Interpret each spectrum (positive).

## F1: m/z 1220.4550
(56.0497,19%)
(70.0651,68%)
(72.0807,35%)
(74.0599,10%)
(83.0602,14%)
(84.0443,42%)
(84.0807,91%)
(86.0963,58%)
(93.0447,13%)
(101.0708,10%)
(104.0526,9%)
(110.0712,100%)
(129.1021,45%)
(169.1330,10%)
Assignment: Fragments with one fitting formula: 129.1021 C6H13N2O+, 110.0712 C5H8N3+, 101.0708 C4H9N2O+, 93.0447 C5H5N2+, 86.0963 C5H12N+, 84.0807 C5H10N+, 84.0443 C4H6NO+, 83.0602 C4H7N2+, 74.0599 C3H8NO+, 72.0807 C4H10N+, 70.0651 C4H8N+, 56.0497 C3H6N+. Commonly read as 110.0712 (histidine immonium), 86.0963 (leucine or isoleucine immonium), 84.0807 (lysine or pipecolate immonium), though other structures fit. Retention time: 4.2 min.

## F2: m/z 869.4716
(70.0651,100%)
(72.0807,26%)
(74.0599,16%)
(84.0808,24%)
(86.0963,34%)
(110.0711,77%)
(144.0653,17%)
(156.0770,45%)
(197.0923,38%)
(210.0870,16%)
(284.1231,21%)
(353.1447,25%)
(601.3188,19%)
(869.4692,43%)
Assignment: Ion formula probably C38H65N10O13+. The call may need more than this one scan. Retention time: 4.2 min.
Possible structures for C38H64N10O13 [M+H]+ (probability): CC(C)CC(NC(=O)C1CCCN1C(=O)C(C)NC(=O)C(CCC(=O)O)NC(=O)C(N)C(C)O)C(=O)NC(CC(N)=O)C(=O)N1CCCC1C(=O)NC(CCCCN)C(=O)O, p=0.19; something else, p=0.81
Peak assignments: m/z 869.4692 C38H65N10O13+ precursor; m/z 284.1231 C12H18N3O5+; m/z 210.0870 C9H12N3O3+; m/z 197.0923 C9H13N2O3+; m/z 156.0770 C6H10N3O2+; m/z 144.0653 C6H10NO3+; m/z 110.0711 C5H8N3+; m/z 86.0963 C5H12N+; m/z 84.0808 C5H10N+; m/z 74.0599 C3H8NO+; m/z 72.0807 C4H10N+; m/z 70.0651 C4H8N+

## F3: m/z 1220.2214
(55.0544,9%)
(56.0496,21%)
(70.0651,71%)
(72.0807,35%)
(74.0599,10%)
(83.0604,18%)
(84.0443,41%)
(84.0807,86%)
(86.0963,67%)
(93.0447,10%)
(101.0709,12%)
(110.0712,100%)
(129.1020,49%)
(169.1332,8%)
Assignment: Fragments with one fitting formula: 169.1332 C9H17N2O+, 129.1020 C6H13N2O+, 110.0712 C5H8N3+, 101.0709 C4H9N2O+, 93.0447 C5H5N2+, 86.0963 C5H12N+, 84.0807 C5H10N+, 84.0443 C4H6NO+, 83.0604 C4H7N2+, 74.0599 C3H8NO+, 72.0807 C4H10N+, 70.0651 C4H8N+, 56.0496 C3H6N+, 55.0544 C4H7+. Commonly read as 110.0712 (histidine immonium), 86.0963 (leucine or isoleucine immonium), 84.0807 (lysine or pipecolate immonium), though other structures fit. Retention time: 4.2 min.

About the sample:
Sample origin: Mus musculus
Acquired on: Q Exactive
Study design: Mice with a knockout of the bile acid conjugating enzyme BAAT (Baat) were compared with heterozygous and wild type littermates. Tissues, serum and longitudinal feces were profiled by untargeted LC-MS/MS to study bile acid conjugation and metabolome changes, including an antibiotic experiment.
Sample: material: kidney; genotype: Baat knockout; extract: 70% methanol
Title: BAAT knockout mouse metabolome
Keywords: Mouse, bile acid, BAAT
Accession: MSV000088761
